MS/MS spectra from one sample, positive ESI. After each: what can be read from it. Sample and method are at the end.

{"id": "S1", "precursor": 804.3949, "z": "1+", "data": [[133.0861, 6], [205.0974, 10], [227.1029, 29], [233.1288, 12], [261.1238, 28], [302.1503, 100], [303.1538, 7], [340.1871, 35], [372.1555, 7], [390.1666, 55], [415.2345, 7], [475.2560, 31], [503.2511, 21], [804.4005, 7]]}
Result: Small ions: 133.0861 C6H13O3+. RT 240 s.

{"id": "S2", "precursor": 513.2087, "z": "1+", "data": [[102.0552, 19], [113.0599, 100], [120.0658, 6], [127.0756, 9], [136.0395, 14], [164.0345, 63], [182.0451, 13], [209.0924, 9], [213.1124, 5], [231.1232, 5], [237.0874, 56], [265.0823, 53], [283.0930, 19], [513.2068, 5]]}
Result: Candidate ion formulas, none certain: C23H33N2O11+ (score 0.70, explains 95%). Assuming C23H33N2O11+: fragment formulas: 283.0930 C12H15N2O6+, 265.0823 C12H13N2O5+, 237.0874 C11H13N2O4+, 231.1232 C11H19O5+, 213.1124 C11H17O4+, 209.0924 C10H13N2O3+, 182.0451 C8H8NO4+, 164.0345 C8H6NO3+, 136.0395 C7H6NO2+, 127.0756 C7H11O2+, 120.0658 C4H10NO3+, 113.0599 C6H9O2+, 102.0552 C4H8NO2+. RT 240 s.

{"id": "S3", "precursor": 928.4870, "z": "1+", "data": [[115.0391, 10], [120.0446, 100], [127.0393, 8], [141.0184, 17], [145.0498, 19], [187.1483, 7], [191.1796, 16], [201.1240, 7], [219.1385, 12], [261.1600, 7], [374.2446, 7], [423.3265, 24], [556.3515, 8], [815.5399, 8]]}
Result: Best ion formula, uncertain: C46H74NO18+. This scan alone may not settle the call. Estimated probability 0.73. RT 347 s.
Peak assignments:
- 423.3265: C29H43O2+
- 219.1385: C14H19O2+
- 191.1796: C14H23+
- 187.1483: C14H19+
- 145.0498: C6H9O4+
- 141.0184: C6H5O4+
- 127.0393: C6H7O3+
- 115.0391: C5H7O3+

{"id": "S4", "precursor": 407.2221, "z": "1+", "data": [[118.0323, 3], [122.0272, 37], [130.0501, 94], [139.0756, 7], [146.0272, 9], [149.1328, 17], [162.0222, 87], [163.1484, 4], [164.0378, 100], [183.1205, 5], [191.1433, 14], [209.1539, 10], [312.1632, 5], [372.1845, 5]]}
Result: Best ion formula, uncertain: C18H35N2O6S+. Estimated probability 0.56. RT 254 s.
Peak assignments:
- 372.1845: C18H30NO5S+ (H2O + NH3 lost)
- 312.1632: C16H26NO3S+ (C2H9NO3 lost)
- 209.1539: C13H21O2+
- 191.1433: C13H19O+
- 183.1205: C11H19S+
- 164.0378: C5H10NO3S+
- 162.0222: C5H8NO3S+
- 149.1328: C11H17+
- 146.0272: C5H8NO2S+
- 139.0756: C8H11O2+
- 130.0501: C5H8NO3+
- 122.0272: C3H8NO2S+

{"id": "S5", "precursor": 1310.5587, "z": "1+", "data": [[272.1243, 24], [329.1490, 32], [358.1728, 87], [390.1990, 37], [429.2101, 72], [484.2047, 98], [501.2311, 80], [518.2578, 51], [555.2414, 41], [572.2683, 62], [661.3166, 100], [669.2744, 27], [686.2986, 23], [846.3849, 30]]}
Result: Unassigned. RT 296 s.

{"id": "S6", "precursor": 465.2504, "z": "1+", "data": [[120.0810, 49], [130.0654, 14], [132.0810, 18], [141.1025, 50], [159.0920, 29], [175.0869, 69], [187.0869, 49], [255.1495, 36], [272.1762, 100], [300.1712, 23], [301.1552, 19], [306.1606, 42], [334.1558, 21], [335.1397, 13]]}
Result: C26H33N4O4+; most likely C26H32N4O4 as [M+H]+. No structure assigned. Estimated probability 0.92. RT 242 s.
Peak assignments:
- 335.1397: C20H19N2O3+
- 334.1558: C20H20N3O2+
- 306.1606: C19H20N3O+
- 301.1552: C17H21N2O3+
- 300.1712: C17H22N3O2+
- 272.1762: C16H22N3O+
- 255.1495: C16H19N2O+
- 187.0869: C11H11N2O+
- 175.0869: C10H11N2O+
- 159.0920: C10H11N2+
- 141.1025: C7H13N2O+
- 132.0810: C9H10N+
- 130.0654: C9H8N+
- 120.0810: C8H10N+
Candidates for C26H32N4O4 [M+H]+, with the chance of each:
- CCC(C)C(NC(=O)C(N)Cc1c[nH]c2ccccc12)C(=O)NC(Cc1ccccc1)C(=O)O: 0.23
- CCC(C)C(NC(=O)C(Cc1c[nH]c2ccccc12)NC(=O)C(N)Cc1ccccc1)C(=O)O: 0.04
- not listed: 0.73

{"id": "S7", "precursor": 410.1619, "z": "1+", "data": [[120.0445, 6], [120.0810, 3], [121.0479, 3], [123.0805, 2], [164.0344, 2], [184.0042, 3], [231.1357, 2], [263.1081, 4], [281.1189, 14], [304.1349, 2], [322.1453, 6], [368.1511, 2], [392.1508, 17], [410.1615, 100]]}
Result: C18H29NNaO6S+; most likely C18H29NO6S as [M+Na]+. No structure assigned. Likely class: Carboxylic acids and derivatives. This ion alone may not settle the call. Estimated probability 0.88. RT 234 s.
Peak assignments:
- 410.1615: C18H29NNaO6S+ precursor
- 392.1508: C18H27NNaO5S+ (H2O lost)
- 368.1511: C16H27NNaO5S+ (C2H2O lost)
- 322.1453: C15H25NNaO3S+ (C3H4O3 lost)
- 304.1349: C15H23NNaO2S+
- 281.1189: C13H22NaO3S+
- 263.1081: C13H20NaO2S+
- 231.1357: C13H20NaO2+
- 184.0042: C5H7NNaO3S+
- 164.0344: C8H6NO3+
- 123.0805: C8H11O+
- 120.0810: C8H10N+
- 120.0445: C7H6NO+

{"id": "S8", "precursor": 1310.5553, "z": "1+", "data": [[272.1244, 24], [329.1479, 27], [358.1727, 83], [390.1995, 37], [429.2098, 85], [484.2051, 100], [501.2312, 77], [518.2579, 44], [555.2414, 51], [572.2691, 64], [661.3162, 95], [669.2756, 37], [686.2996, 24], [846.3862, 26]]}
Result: No confident match or formula. RT 325 s.

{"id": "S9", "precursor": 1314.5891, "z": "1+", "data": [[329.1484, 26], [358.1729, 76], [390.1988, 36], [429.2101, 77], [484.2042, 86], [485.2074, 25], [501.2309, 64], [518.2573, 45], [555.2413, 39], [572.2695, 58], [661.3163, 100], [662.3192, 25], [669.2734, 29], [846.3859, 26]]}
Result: No annotation. RT 285 s.

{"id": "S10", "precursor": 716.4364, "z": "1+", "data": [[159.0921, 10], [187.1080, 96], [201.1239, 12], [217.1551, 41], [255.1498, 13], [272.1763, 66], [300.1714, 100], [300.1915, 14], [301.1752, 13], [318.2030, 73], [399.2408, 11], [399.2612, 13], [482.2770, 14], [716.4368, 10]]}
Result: Small ions: 159.0921 C10H11N2+. RT 285 s.

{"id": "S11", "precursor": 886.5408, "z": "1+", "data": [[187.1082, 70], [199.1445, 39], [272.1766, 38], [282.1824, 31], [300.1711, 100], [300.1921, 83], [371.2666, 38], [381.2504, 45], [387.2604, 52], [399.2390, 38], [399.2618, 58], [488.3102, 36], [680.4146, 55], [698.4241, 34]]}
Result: No annotation. RT 316 s.

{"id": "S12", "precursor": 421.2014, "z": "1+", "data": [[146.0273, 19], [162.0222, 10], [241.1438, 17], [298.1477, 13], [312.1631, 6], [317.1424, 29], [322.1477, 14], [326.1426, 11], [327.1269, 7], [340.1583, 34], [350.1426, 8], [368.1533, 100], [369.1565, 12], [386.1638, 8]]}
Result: Best ion formula, uncertain: C18H33N2O7S+. Estimated probability 0.57. RT 260 s.
Peak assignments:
- 386.1638: C18H28NO6S+ (H2O + NH3 lost)
- 368.1533: C18H26NO5S+ (2 H2O + NH3 lost)
- 350.1426: C18H24NO4S+ (H9NO3 lost)
- 340.1583: C17H26NO4S+ (CH7NO3 lost)
- 327.1269: C16H23O5S+ (C2H10N2O2 lost)
- 326.1426: C16H24NO4S+ (C2H9NO3 lost)
- 322.1477: C17H24NO3S+ (CH9NO4 lost)
- 317.1424: C15H25O5S+
- 312.1631: C16H26NO3S+
- 298.1477: C15H24NO3S+
- 241.1438: C13H21O4+
- 162.0222: C5H8NO3S+
- 146.0273: C5H8NO2S+

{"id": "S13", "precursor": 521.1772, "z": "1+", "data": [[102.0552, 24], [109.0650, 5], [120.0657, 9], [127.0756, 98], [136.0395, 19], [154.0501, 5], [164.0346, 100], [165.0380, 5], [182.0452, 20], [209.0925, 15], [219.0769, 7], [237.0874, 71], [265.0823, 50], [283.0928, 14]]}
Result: Candidate ion formulas, none certain: C24H29N2O11+ (score 0.67, explains 90%). Assuming C24H29N2O11+: assigned ions: 283.0928 C12H15N2O6+, 265.0823 C12H13N2O5+, 237.0874 C11H13N2O4+, 219.0769 C11H11N2O3+, 209.0925 C10H13N2O3+, 182.0452 C8H8NO4+, 164.0346 C8H6NO3+, 154.0501 C7H8NO3+, 136.0395 C7H6NO2+, 127.0756 C7H11O2+, 120.0657 C4H10NO3+, 109.0650 C7H9O+, 102.0552 C4H8NO2+. RT 293 s.

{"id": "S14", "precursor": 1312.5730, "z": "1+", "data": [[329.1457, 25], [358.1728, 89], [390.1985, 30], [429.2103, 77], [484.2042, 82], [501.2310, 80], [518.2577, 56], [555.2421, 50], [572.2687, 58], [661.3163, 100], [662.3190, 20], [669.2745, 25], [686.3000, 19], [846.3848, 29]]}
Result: Unassigned. RT 308 s.

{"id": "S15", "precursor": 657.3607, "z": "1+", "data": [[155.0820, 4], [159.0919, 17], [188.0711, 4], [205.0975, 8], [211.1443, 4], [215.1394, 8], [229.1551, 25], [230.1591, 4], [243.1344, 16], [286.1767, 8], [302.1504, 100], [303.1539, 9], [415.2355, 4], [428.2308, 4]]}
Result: Best ion formula, uncertain: C33H49N6O8+. Estimated probability 0.54. RT 242 s.
Peak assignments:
- 302.1504: C16H20N3O3+
- 286.1767: C13H24N3O4+
- 243.1344: C11H19N2O4+
- 229.1551: C11H21N2O3+
- 215.1394: C10H19N2O3+
- 205.0975: C11H13N2O2+
- 188.0711: C11H10NO2+
- 159.0919: C10H11N2+
- 155.0820: C7H11N2O2+
Candidates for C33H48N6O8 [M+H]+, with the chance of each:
- CCC(C)C(NC(=O)C(N)CCC(=O)O)C(=O)NC(C(=O)NC(Cc1c[nH]c2ccccc12)C(=O)N1CCCC1C(=O)O)C(C)CC (in silico): 0.08
- CCC(C)C(NC(=O)C(CCC(=O)O)NC(=O)C(N)CC(C)C)C(=O)NC(Cc1c[nH]c2ccccc12)C(=O)N1CCCC1C(=O)O (in silico): 0.03
- not listed: 0.89

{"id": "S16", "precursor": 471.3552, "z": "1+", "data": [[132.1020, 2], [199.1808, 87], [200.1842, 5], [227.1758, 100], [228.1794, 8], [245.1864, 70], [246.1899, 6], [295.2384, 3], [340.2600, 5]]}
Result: C24H47N4O5+; most likely C24H46N4O5 as [M+H]+. No structure assigned. Estimated probability 0.76. RT 236 s.
Peak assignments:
- 340.2600: C18H34N3O3+
- 245.1864: C12H25N2O3+
- 227.1758: C12H23N2O2+
- 199.1808: C11H23N2O+

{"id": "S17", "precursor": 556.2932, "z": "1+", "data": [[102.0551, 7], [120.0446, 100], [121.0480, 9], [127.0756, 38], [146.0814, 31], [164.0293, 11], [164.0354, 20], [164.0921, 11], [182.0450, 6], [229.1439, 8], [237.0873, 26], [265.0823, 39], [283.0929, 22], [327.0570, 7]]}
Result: Small ions: 164.0921 C6H14NO4+, 146.0814 C6H12NO3+, 127.0756 C7H11O2+, 102.0551 C4H8NO2+. RT 349 s.

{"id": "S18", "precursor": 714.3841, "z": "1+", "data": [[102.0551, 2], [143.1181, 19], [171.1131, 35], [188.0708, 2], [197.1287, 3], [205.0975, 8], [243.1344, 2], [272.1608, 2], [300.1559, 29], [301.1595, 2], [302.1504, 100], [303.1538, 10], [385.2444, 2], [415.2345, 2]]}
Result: Small ions: 171.1131 C8H15N2O2+, 143.1181 C7H15N2O+. RT 245 s.

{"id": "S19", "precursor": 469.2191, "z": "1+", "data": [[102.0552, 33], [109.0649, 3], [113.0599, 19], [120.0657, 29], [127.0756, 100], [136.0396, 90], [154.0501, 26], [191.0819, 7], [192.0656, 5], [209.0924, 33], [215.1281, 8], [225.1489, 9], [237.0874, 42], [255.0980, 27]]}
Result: Small ions: 154.0501 C7H8NO3+, 127.0756 C7H11O2+, 120.0657 C4H10NO3+, 113.0599 C6H9O2+, 102.0552 C4H8NO2+. Candidate ion formulas, none certain: C22H33N2O9+ (score 0.40, explains 92%). RT 295 s.

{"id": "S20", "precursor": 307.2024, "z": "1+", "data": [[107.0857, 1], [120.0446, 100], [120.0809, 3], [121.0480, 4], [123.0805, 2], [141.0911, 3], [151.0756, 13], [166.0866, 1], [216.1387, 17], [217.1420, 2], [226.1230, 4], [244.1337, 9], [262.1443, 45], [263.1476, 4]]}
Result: Precursor loses C2H7N to 262.1443, C3H9NO2 to 216.1387. Candidate ion formulas, none certain: C17H27N2O3+ (score 0.68, explains 85%). If right, neutral C17H26N2O3, [M+H]+. Assuming C17H27N2O3+: peaks explained: 262.1443 C15H20NO3+, 244.1337 C15H18NO2+, 216.1387 C14H18NO+, 151.0756 C9H11O2+, 120.0446 C7H6NO+. RT 257 s.

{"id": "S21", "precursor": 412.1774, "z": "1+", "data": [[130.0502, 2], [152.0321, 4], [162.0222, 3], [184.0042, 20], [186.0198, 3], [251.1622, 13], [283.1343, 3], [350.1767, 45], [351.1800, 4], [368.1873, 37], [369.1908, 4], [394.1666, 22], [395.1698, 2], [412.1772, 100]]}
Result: C18H31NNaO6S+; most likely C18H31NO6S as [M+Na]+. No structure assigned. Likely class: Carboxylic acids and derivatives. This ion alone may not settle the call. Estimated probability 0.89. RT 254 s.
Peak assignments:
- 412.1772: C18H31NNaO6S+ precursor
- 394.1666: C18H29NNaO5S+ (H2O lost)
- 368.1873: C17H31NNaO4S+ (CO2 lost)
- 350.1767: C17H29NNaO3S+ (CH2O3 lost)
- 283.1343: C13H24NaO3S+
- 251.1622: C13H24NaO3+
- 186.0198: C5H9NNaO3S+
- 184.0042: C5H7NNaO3S+
- 162.0222: C5H8NO3S+
- 152.0321: C5H7NNaO3+
- 130.0502: C5H8NO3+

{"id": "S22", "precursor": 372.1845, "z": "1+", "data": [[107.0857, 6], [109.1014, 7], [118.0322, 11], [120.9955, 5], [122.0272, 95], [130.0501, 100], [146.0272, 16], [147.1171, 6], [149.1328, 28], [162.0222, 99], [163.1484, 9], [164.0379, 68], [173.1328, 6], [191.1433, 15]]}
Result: C18H30NO5S+; most likely C18H29NO5S as [M+H]+. No structure assigned. Likely class: Carboxylic acids and derivatives. Estimated probability 0.81. RT 262 s.
Peak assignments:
- 191.1433: C13H19O+
- 173.1328: C13H17+
- 164.0379: C5H10NO3S+
- 163.1484: C12H19+
- 162.0222: C5H8NO3S+
- 149.1328: C11H17+
- 147.1171: C11H15+
- 146.0272: C5H8NO2S+
- 130.0501: C5H8NO3+
- 122.0272: C3H8NO2S+
- 120.9955: C3H5O3S+
- 118.0322: C4H8NOS+
- 109.1014: C8H13+
- 107.0857: C8H11+

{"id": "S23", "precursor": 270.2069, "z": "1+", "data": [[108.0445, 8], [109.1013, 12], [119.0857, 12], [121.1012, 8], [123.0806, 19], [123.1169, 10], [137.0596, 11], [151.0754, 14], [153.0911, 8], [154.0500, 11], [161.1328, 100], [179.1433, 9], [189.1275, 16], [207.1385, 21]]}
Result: C15H28NO3+; most likely C15H24O3 as [M+NH4]+. No structure assigned. Estimated probability 0.87. RT 264 s.
Peak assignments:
- 207.1385: C13H19O2+ (C2H9NO lost)
- 189.1275: C13H17O+ (C2H11NO2 lost)
- 179.1433: C12H19O+ (C3H9NO2 lost)
- 161.1328: C12H17+
- 153.0911: C9H13O2+
- 137.0596: C8H9O2+
- 123.1169: C9H15+
- 123.0806: C8H11O+
- 121.1012: C9H13+
- 119.0857: C9H11+
- 109.1013: C8H13+

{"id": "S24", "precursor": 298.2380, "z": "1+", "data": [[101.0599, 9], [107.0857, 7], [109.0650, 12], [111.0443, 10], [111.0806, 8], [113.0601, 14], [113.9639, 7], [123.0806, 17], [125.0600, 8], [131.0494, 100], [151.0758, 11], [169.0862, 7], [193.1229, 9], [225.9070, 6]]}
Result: Best ion formula, uncertain: C17H32NO3+. Estimated probability 0.90. RT 294 s.
Peak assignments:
- 169.0862: C9H13O3+
- 151.0758: C9H11O2+
- 131.0494: C9H7O+
- 125.0600: C7H9O2+
- 123.0806: C8H11O+
- 113.0601: C6H9O2+
- 111.0806: C7H11O+
- 111.0443: C6H7O2+
- 109.0650: C7H9O+
- 107.0857: C8H11+
- 101.0599: C5H9O2+

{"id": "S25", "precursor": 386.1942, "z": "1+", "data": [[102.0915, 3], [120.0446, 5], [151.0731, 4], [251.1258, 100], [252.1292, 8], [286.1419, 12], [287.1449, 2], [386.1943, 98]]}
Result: C20H29NNaO5+; most likely C20H29NO5 as [M+Na]+. No structure assigned. Estimated probability 0.85. RT 244 s.
Peak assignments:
- 386.1943: C20H29NNaO5+ precursor
- 286.1419: C15H21NNaO3+
- 251.1258: C12H20NaO4+
- 151.0731: C7H12NaO2+
- 120.0446: C7H6NO+
Candidates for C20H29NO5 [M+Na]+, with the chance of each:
- CC(C=CC(=O)O)C(O)C(C)CC(C)C(O)CC(=O)c1ccc(N)cc1: 0.48
- not listed: 0.52

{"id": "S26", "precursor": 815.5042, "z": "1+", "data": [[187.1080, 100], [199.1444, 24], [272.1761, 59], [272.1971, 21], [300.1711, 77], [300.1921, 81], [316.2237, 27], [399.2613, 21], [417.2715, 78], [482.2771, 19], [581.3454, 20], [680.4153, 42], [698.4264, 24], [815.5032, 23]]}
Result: Not annotated. RT 318 s.

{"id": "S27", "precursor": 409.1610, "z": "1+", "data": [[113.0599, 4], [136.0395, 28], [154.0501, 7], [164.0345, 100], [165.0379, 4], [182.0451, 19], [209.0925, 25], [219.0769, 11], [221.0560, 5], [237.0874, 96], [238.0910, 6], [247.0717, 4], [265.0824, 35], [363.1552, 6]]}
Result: Tentatively CCC1C(=O)OC(C)C(NC(=O)c2cccc(NC=O)c2O)C(=O)OC(C)C1O (C19H24N2O8, [M+H]+). Likely class: Benzene and substituted derivatives. Estimated probability 0.63. RT 290 s.
Peak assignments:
- 363.1552: C18H23N2O6+ (CH2O2 lost)
- 265.0824: C12H13N2O5+
- 237.0874: C11H13N2O4+
- 221.0560: C10H9N2O4+
- 219.0769: C11H11N2O3+
- 209.0925: C10H13N2O3+
- 182.0451: C8H8NO4+
- 164.0345: C8H6NO3+
- 154.0501: C7H8NO3+
- 136.0395: C7H6NO2+
- 113.0599: C6H9O2+
Candidates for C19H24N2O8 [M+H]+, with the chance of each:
- CCC1C(=O)OC(C)C(NC(=O)c2cccc(NC=O)c2O)C(=O)OC(C)C1O: 0.63
- CCC1OC(=O)C(NC(=O)c2cccc(NC=O)c2O)C(C)OC(=O)C(C)C1O (in silico): 0.03
- not listed: 0.34

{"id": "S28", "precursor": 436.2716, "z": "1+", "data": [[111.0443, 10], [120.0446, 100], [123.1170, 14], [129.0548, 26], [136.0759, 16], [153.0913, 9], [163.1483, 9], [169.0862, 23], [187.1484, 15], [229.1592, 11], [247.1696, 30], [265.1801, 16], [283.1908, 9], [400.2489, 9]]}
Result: Small ions: 169.0862 C9H13O3+, 163.1483 C12H19+, 153.0913 C9H13O2+, 136.0759 C8H10NO+, 129.0548 C6H9O3+, 123.1170 C9H15+, 111.0443 C6H7O2+. Possible markers: 136.0759 (tyrosine immonium). RT 267 s.

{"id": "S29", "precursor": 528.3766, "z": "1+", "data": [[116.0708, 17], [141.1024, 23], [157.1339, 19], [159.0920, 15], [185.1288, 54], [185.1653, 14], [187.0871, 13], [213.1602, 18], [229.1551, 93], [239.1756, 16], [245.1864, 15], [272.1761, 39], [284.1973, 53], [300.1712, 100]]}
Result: Best ion formula, uncertain: C26H50N5O6+. Estimated probability 0.50. RT 234 s.
Peak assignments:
- 284.1973: C14H26N3O3+
- 272.1761: C16H22N3O+
- 245.1864: C12H25N2O3+
- 239.1756: C13H23N2O2+
- 229.1551: C11H21N2O3+
- 213.1602: C11H21N2O2+
- 187.0871: C11H11N2O+
- 185.1653: C10H21N2O+
- 185.1288: C9H17N2O2+
- 159.0920: C10H11N2+
- 157.1339: C8H17N2O+
- 141.1024: C7H13N2O+
- 116.0708: C5H10NO2+

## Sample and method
Organism or sample type: Streptomyces sp.
Instrument: Q Exactive
Method: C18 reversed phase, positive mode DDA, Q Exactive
Extract: methanol
Material: culture extract
Medium: ISP-2 agar
Time: 14 days
Study: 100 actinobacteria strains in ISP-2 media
